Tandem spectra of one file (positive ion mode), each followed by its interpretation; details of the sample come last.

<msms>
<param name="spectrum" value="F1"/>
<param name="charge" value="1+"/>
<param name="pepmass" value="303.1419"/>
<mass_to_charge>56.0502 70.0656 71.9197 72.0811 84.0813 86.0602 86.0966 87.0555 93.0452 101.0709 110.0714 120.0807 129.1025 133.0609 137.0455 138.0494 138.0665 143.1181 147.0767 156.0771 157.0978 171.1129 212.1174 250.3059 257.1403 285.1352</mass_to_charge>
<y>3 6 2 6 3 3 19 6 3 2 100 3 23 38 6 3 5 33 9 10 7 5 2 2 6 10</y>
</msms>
Formula candidates: C10H19N6O5+ (score 0.89, explains 91%). If right, neutral C10H18N6O5, [M+H]+. If C10H19N6O5+: fragments: 171.1129 C8H15N2O2+, 157.0978 C7H13N2O2+, 156.0771 C6H10N3O2+, 147.0767 C5H11N2O3+, 143.1181 C7H15N2O+, 138.0665 C6H8N3O+, 133.0609 C4H9N2O3+, 129.1025 C6H13N2O+, 110.0714 C5H8N3+, 87.0555 C3H7N2O+, 86.0966 C5H12N+, 72.0811 C4H10N+, 70.0656 C4H8N+. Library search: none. Elutes at 0.9 min.

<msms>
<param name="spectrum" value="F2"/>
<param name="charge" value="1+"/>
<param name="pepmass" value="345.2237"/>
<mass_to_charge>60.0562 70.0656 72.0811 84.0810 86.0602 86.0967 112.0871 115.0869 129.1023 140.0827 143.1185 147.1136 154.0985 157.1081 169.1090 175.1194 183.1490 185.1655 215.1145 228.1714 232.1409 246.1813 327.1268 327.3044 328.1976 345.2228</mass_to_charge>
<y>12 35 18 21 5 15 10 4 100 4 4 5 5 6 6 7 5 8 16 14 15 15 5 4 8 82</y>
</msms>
By mass alone: 157.1081 C6H13N4O+, 129.1023 C6H13N2O+, 112.0871 C5H10N3+, 86.0967 C5H12N+, 86.0602 C4H8NO+, 84.0810 C5H10N+, 72.0811 C4H10N+, 70.0656 C4H8N+. Formula candidates: C14H29N6O4+ (score 0.34, explains 97%). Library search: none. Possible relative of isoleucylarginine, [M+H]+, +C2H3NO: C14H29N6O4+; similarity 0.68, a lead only. Elutes at 0.9 min.

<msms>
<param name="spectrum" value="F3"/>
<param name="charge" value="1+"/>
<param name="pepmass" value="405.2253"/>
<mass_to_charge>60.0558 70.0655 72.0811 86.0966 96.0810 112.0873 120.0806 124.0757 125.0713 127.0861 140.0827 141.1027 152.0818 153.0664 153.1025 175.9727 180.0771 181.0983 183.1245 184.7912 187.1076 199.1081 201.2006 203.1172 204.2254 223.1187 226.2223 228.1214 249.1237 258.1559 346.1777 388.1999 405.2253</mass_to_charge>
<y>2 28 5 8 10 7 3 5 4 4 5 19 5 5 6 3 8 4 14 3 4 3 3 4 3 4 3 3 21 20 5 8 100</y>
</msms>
Mass differences fit NH3 to 388.1999. Formula candidates: C19H29N6O4+ (score 0.61, explains 96%). If right, neutral C19H28N6O4, [M+H]+. If C19H29N6O4+: assigned ions: 388.1999 C19H26N5O4+, 346.1777 C18H24N3O4+, 258.1559 C10H20N5O3+, 249.1237 C13H17N2O3+, 223.1187 C10H15N4O2+, 199.1081 C9H15N2O3+, 187.1076 C8H15N2O3+, 183.1245 C8H15N4O+, 181.0983 C9H13N2O2+, 180.0771 C8H10N3O2+, 153.1025 C8H13N2O+, 153.0664 C7H9N2O2+, 152.0818 C7H10N3O+, 141.1027 C7H13N2O+, 140.0827 C6H10N3O+, 127.0861 C6H11N2O+, 125.0713 C6H9N2O+, 124.0757 C7H10NO+, 120.0806 C8H10N+, 112.0873 C5H10N3+, 96.0810 C6H10N+, 86.0966 C5H12N+, 72.0811 C4H10N+, 70.0655 C4H8N+. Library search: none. Elutes at 1.4 min.

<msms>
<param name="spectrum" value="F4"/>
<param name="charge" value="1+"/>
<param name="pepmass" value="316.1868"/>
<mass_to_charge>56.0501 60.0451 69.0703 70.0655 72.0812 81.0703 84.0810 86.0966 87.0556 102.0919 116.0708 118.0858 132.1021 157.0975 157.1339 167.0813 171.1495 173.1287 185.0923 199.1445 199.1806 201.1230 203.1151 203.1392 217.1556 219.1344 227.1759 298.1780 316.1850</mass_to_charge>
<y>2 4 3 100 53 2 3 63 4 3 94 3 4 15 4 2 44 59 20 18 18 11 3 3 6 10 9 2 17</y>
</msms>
[M+H]+ of C14H25N3O5; a weak lead is Ser-Leu-Pro, CC(C)CC(NC(=O)C(N)CO)C(=O)N1CCCC1C(=O)O or something close to it. Confidence 0.52. Elutes at 1.7 min.
Chance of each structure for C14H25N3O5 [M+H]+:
  Ser-Ile-Pro, CCC(C)C(NC(=O)C(N)CO)C(=O)N1CCCC1C(=O)O, p=0.17
  Ser-Leu-Pro, CC(C)CC(NC(=O)C(N)CO)C(=O)N1CCCC1C(=O)O, p=0.05
  Ile-Ser-Pro, CCC(C)C(N)C(=O)NC(CO)C(=O)N1CCCC1C(=O)O, p=0.05
  not listed, p=0.73
Fragment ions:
  70.0655 = C4H8N+
  72.0812 = C4H10N+
  86.0966 = C5H12N+
  87.0556 = C3H7N2O+
  116.0708 = C5H10NO2+
  157.0975 = C7H13N2O2+
  171.1495 = C9H19N2O+
  173.1287 = C8H17N2O2+
  185.0923 = C8H13N2O3+
  199.1445 = C10H19N2O2+
  199.1806 = C11H23N2O+
  201.1230 = C9H17N2O3+
  217.1556 = C10H21N2O3+ (loss of C4H5NO2)
  219.1344 = C9H19N2O4+ (loss of C5H7NO)
  227.1759 = C12H23N2O2+ (loss of C2H3NO3)
  316.1850 = precursor

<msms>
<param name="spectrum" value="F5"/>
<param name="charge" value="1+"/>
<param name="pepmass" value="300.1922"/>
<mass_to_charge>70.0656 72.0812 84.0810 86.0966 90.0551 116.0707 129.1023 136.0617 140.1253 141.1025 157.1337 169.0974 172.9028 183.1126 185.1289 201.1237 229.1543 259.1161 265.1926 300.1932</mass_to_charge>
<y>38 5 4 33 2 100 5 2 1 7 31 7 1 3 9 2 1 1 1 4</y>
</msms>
[M+H]+ of C14H25N3O4; a weak lead is Ala-Ile-Pro, CCC(C)C(NC(=O)C(C)N)C(=O)N1CCCC1C(=O)O or something close to it. Class: Carboxylic acids and derivatives. Confidence 0.50. Elutes at 1.7 min.
Chance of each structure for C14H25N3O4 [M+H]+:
  Ala-Ile-Pro, CCC(C)C(NC(=O)C(C)N)C(=O)N1CCCC1C(=O)O, p=0.50
  Ala-Leu-Pro, CC(C)CC(NC(=O)C(C)N)C(=O)N1CCCC1C(=O)O, p=0.04
  Leu-Ala-Pro, CC(C)CC(N)C(=O)NC(C)C(=O)N1CCCC1C(=O)O, p=0.03
  not listed, p=0.43
Fragment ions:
  70.0656 = C4H8N+
  72.0812 = C4H10N+
  84.0810 = C5H10N+
  86.0966 = C5H12N+
  116.0707 = C5H10NO2+
  129.1023 = C6H13N2O+
  141.1025 = C7H13N2O+
  157.1337 = C8H17N2O+
  169.0974 = C8H13N2O2+
  185.1289 = C9H17N2O2+
  300.1932 = precursor

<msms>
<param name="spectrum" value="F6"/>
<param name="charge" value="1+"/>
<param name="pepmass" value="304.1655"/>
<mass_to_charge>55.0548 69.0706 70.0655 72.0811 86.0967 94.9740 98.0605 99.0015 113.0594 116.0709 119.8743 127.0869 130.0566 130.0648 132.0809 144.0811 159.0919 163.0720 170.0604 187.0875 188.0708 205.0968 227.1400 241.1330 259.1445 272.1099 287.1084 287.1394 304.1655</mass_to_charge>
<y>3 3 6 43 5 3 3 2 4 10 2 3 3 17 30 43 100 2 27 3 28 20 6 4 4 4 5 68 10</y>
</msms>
[M+H]+ of C16H21N3O3; probably tryptophylvaline, CC(C)C(NC(=O)C(N)Cc1c[nH]c2ccccc12)C(=O)O or a near isomer. Confidence 0.74. Elutes at 3.0 min.
Chance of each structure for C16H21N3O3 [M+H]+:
  tryptophylvaline, CC(C)C(NC(=O)C(N)Cc1c[nH]c2ccccc12)C(=O)O, p=0.74
  not listed, p=0.26
Fragment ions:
  70.0655 = C4H8N+
  72.0811 = C4H10N+
  86.0967 = C5H12N+
  116.0709 = C5H10NO2+
  130.0648 = C9H8N+
  132.0809 = C9H10N+
  144.0811 = C10H10N+
  159.0919 = C10H11N2+
  170.0604 = C11H8NO+
  188.0708 = C11H10NO2+
  205.0968 = C11H13N2O2+ (loss of C5H9NO)
  227.1400 = C11H19N2O3+ (loss of C5H3N)
  287.1394 = C16H19N2O3+ (loss of NH3)
  304.1655 = precursor

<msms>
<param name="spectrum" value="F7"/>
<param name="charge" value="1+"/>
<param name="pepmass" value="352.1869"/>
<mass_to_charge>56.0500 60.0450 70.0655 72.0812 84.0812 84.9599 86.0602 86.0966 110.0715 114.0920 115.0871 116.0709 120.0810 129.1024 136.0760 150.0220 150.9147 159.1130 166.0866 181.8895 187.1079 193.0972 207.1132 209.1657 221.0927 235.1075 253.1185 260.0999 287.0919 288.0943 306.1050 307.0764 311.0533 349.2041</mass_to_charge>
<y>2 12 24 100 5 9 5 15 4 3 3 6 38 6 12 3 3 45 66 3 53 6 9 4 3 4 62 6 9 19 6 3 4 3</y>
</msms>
[M+H]+ of C17H25N3O5; probably Val-Ser-Phe, CC(C)C(N)C(=O)NC(CO)C(=O)NC(Cc1ccccc1)C(=O)O or a near isomer. Confidence 0.72. Elutes at 3.6 min.
Chance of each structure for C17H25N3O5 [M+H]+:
  Val-Ser-Phe, CC(C)C(N)C(=O)NC(CO)C(=O)NC(Cc1ccccc1)C(=O)O, p=0.72
  not listed, p=0.28
Fragment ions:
  60.0450 = C2H6NO+
  70.0655 = C4H8N+
  72.0812 = C4H10N+
  84.0812 = C5H10N+
  86.0602 = C4H8NO+
  86.0966 = C5H12N+
  110.0715 = C5H8N3+
  116.0709 = C5H10NO2+
  120.0810 = C8H10N+
  129.1024 = C6H13N2O+
  136.0760 = C8H10NO+
  159.1130 = C7H15N2O2+
  166.0866 = C9H12NO2+
  187.1079 = C8H15N2O3+
  193.0972 = C10H13N2O2+
  207.1132 = C11H15N2O2+
  209.1657 = C12H21N2O+
  253.1185 = C12H17N2O4+ (loss of C5H9NO)

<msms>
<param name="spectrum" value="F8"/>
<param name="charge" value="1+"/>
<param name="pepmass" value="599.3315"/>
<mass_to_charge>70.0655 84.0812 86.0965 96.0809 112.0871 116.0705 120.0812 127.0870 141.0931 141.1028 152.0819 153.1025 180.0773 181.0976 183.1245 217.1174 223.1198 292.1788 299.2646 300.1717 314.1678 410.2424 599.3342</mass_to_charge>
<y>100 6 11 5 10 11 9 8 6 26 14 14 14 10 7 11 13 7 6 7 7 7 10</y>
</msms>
By mass alone: 153.1025 C8H13N2O+, 152.0819 C7H10N3O+, 141.1028 C7H13N2O+, 127.0870 C6H11N2O+, 120.0812 C8H10N+, 116.0705 C5H10NO2+, 112.0871 C5H10N3+, 96.0809 C6H10N+, 86.0965 C5H12N+, 84.0812 C5H10N+, 70.0655 C4H8N+. No formula scored well. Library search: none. Elutes at 3.9 min.

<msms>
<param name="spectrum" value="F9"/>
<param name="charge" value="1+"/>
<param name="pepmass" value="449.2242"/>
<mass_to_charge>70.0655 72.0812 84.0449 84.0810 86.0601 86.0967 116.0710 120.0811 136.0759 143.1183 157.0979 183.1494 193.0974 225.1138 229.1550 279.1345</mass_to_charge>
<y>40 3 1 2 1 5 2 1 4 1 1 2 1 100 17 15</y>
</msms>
The ion at 225.1138 would be the monomer if this is a proton-bound dimer. By mass alone: 86.0967 C5H12N+, 70.0655 C4H8N+. No formula scored well. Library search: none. Elutes at 4.1 min.

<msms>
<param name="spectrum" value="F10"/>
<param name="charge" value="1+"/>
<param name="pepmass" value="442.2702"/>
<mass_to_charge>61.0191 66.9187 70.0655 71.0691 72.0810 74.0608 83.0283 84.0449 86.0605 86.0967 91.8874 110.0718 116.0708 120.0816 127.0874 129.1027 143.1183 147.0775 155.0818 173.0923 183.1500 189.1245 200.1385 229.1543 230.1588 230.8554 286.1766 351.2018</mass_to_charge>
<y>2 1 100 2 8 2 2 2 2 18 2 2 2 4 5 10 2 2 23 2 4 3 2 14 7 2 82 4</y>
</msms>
By mass alone: 155.0818 C7H11N2O2+, 129.1027 C6H13N2O+, 127.0874 C6H11N2O+, 86.0967 C5H12N+, 72.0810 C4H10N+, 70.0655 C4H8N+. Formula candidates: C25H36N3O4+ (score 0.28, explains 82%). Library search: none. Elutes at 4.3 min.

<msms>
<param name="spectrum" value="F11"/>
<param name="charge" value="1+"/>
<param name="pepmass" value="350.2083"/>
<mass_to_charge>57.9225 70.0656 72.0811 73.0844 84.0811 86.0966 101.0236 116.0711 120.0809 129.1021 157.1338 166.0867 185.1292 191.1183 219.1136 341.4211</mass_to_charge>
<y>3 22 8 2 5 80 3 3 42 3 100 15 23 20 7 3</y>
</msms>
[M+H]+ of C18H27N3O4; a weak lead is Ala-Leu-Phe, CC(C)CC(NC(=O)C(C)N)C(=O)NC(Cc1ccccc1)C(=O)O or something close to it. Confidence 0.53. Elutes at 4.4 min.
Chance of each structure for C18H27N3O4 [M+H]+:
  Ala-Leu-Phe, CC(C)CC(NC(=O)C(C)N)C(=O)NC(Cc1ccccc1)C(=O)O, p=0.40
  Ala-Ile-Phe, CCC(C)C(NC(=O)C(C)N)C(=O)NC(Cc1ccccc1)C(=O)O, p=0.04
  Ala-Phe-Leu, CC(C)CC(NC(=O)C(Cc1ccccc1)NC(=O)C(C)N)C(=O)O, p=0.03
  not listed, p=0.53
Fragment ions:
  70.0656 = C4H8N+
  72.0811 = C4H10N+
  84.0811 = C5H10N+
  86.0966 = C5H12N+
  120.0809 = C8H10N+
  157.1338 = C8H17N2O+
  166.0867 = C9H12NO2+
  185.1292 = C9H17N2O2+
  191.1183 = C11H15N2O+
  219.1136 = C12H15N2O2+

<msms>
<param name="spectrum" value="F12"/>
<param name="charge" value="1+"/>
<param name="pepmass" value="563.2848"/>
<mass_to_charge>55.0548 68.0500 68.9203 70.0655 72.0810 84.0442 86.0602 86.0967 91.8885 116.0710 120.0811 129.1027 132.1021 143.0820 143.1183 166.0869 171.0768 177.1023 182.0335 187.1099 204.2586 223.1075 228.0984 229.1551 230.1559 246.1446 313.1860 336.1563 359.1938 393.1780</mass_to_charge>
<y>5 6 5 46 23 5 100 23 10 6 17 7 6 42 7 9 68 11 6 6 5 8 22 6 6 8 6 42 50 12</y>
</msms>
Likely formula C26H38N6O8 ([M+H]+, ion C26H39N6O8+). Confidence 0.90. Elutes at 4.5 min.
Fragment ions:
  55.0548 = C4H7+
  68.0500 = C4H6N+
  70.0655 = C4H8N+
  72.0810 = C4H10N+
  84.0442 = C4H6NO+
  86.0602 = C4H8NO+
  86.0967 = C5H12N+
  116.0710 = C5H10NO2+
  120.0811 = C8H10N+
  129.1027 = C6H13N2O+
  132.1021 = C6H14NO2+
  143.0820 = C6H11N2O2+
  143.1183 = C7H15N2O+
  166.0869 = C9H12NO2+
  171.0768 = C7H11N2O3+
  177.1023 = C10H13N2O+
  223.1075 = C11H15N2O3+
  228.0984 = C9H14N3O4+
  229.1551 = C11H21N2O3+
  246.1446 = C10H20N3O4+
  313.1860 = C13H29O8+
  336.1563 = C16H22N3O5+
  359.1938 = C15H27N4O6+
  393.1780 = C18H25N4O6+

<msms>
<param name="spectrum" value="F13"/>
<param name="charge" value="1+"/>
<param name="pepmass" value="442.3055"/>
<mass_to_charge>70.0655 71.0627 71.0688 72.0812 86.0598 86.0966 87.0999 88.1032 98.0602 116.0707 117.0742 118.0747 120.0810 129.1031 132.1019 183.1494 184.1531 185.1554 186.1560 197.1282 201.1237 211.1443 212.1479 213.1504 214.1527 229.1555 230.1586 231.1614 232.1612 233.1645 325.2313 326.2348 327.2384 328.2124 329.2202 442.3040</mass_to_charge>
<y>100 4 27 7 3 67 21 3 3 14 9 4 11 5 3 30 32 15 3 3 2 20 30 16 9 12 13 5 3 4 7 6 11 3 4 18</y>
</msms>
By mass alone: 120.0810 C8H10N+, 116.0707 C5H10NO2+, 86.0966 C5H12N+, 72.0812 C4H10N+, 70.0655 C4H8N+. No formula scored well. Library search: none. Elutes at 4.7 min.

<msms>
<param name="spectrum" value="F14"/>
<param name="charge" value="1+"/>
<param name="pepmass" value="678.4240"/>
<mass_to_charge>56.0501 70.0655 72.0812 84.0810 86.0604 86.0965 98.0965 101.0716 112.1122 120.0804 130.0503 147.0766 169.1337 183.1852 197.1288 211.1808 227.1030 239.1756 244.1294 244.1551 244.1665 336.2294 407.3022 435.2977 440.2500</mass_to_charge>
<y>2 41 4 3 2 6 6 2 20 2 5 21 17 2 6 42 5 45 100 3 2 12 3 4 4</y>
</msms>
By mass alone: 169.1337 C9H17N2O+, 147.0766 C5H11N2O3+, 112.1122 C7H14N+, 98.0965 C6H12N+, 86.0965 C5H12N+, 70.0655 C4H8N+. No formula scored well. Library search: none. Elutes at 5.3 min.

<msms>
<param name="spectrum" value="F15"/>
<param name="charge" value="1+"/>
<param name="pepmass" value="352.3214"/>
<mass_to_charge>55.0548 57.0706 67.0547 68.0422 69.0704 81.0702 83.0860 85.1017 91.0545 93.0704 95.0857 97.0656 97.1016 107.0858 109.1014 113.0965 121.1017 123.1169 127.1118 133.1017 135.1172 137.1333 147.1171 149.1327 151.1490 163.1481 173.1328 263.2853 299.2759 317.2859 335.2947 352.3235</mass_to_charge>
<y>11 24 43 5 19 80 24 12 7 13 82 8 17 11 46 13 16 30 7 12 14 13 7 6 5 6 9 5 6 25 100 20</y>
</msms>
Tentatively the lipid FA 22:3 (C22H38O2, [M+NH4]+). Confidence 0.50. Elutes at 10.7 min.
Fragment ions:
  55.0548 = C4H7+
  57.0706 = C4H9+
  67.0547 = C5H7+
  69.0704 = C5H9+
  81.0702 = C6H9+
  83.0860 = C6H11+
  85.1017 = C6H13+
  91.0545 = C7H7+
  93.0704 = C7H9+
  95.0857 = C7H11+
  97.0656 = C6H9O+
  97.1016 = C7H13+
  107.0858 = C8H11+
  109.1014 = C8H13+
  113.0965 = C7H13O+
  121.1017 = C9H13+
  123.1169 = C9H15+
  127.1118 = C8H15O+
  133.1017 = C10H13+
  135.1172 = C10H15+
  137.1333 = C10H17+
  147.1171 = C11H15+
  149.1327 = C11H17+
  151.1490 = C11H19+
  163.1481 = C12H19+
  173.1328 = C13H17+
  335.2947 = C22H39O2+ (loss of NH3)
  352.3235 = precursor

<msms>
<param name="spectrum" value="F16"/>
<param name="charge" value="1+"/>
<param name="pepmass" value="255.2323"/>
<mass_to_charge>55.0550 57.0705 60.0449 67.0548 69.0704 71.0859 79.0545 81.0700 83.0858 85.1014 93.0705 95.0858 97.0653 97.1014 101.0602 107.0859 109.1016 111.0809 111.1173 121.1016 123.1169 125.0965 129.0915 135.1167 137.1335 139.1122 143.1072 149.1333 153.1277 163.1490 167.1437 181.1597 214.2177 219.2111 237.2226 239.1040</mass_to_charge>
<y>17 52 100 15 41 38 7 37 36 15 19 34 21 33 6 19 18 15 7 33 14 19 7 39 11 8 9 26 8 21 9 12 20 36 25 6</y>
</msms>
Composition C16H31O2+; not identified further. Class: Fatty Acyls. Confidence 1.00. Elutes at 10.9 min.
Fragment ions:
  55.0550 = C4H7+
  57.0705 = C4H9+
  67.0548 = C5H7+
  69.0704 = C5H9+
  71.0859 = C5H11+
  79.0545 = C6H7+
  81.0700 = C6H9+
  83.0858 = C6H11+
  85.1014 = C6H13+
  93.0705 = C7H9+
  95.0858 = C7H11+
  97.0653 = C6H9O+
  97.1014 = C7H13+
  101.0602 = C5H9O2+
  107.0859 = C8H11+
  109.1016 = C8H13+
  111.0809 = C7H11O+
  111.1173 = C8H15+
  121.1016 = C9H13+
  123.1169 = C9H15+
  125.0965 = C8H13O+
  129.0915 = C7H13O2+
  135.1167 = C10H15+
  137.1335 = C10H17+
  139.1122 = C9H15O+
  143.1072 = C8H15O2+
  153.1277 = C10H17O+
  167.1437 = C11H19O+ (loss of C5H12O)
  181.1597 = C12H21O+ (loss of C4H10O)
  219.2111 = C16H27+ (loss of 2 H2O)
  237.2226 = C16H29O+ (loss of H2O)

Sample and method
Species: Clostridium sp
Acquired on: Q Exactive
Sample metadata: time: 120 h; extract: methanol-water (1:1); method: C18 reverse phase, positive mode, Q Exactive; setting: anaerobic culture; medium: diluted BHI (5x) with added chemical compounds
Title: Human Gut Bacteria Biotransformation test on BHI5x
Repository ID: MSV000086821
